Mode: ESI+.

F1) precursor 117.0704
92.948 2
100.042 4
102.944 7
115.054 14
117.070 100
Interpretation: Ion formula probably C9H9+. Observed at 2.7 min.

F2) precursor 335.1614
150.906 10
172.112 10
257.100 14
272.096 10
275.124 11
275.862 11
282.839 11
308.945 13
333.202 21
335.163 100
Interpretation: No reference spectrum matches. No formula scored well. Observed at 3.6 min.

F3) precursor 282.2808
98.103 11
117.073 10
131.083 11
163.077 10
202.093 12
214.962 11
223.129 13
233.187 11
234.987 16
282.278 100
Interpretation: Ion formula probably C18H36NO+. Another ion of the same compound would help confirm this. Observed at 3.8 min.

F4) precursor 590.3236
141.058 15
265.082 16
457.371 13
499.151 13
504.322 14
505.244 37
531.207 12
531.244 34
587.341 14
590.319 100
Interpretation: The ion is C30H50NNaO7P+. Another ion of the same compound would help confirm this. Observed at 4.1 min.

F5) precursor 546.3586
104.104 10
105.108 5
116.061 5
125.000 18 C2H6O4P+
184.074 73 C12H10NO+
264.993 6
466.853 5
485.266 7
544.334 6
546.354 100 C28H53NO7P+ precursor
Interpretation: Ion formula probably C28H53NO7P+. (p = 0.82). Observed at 4.4 min.

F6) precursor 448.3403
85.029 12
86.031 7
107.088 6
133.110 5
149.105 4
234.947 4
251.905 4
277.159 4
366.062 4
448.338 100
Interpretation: Ion formula probably C27H46NO4+. Observed at 4.5 min.

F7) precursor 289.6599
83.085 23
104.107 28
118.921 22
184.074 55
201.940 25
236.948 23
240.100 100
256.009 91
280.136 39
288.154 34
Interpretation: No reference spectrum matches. No formula scored well. Observed at 4.6 min.

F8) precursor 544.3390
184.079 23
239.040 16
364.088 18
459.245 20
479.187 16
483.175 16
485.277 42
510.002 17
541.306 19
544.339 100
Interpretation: Ion formula probably C26H52NNaO7P+. This scan alone may not settle the call. Some main peaks are unassigned, so the spectrum may be mixed. Observed at 4.7 min.

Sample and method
Organism: Mus musculus
Acquired on: Bruker impact HD (Q-TOF)
Study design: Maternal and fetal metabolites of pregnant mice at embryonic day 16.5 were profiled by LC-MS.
Time: embryonic day 16.5
Dataset: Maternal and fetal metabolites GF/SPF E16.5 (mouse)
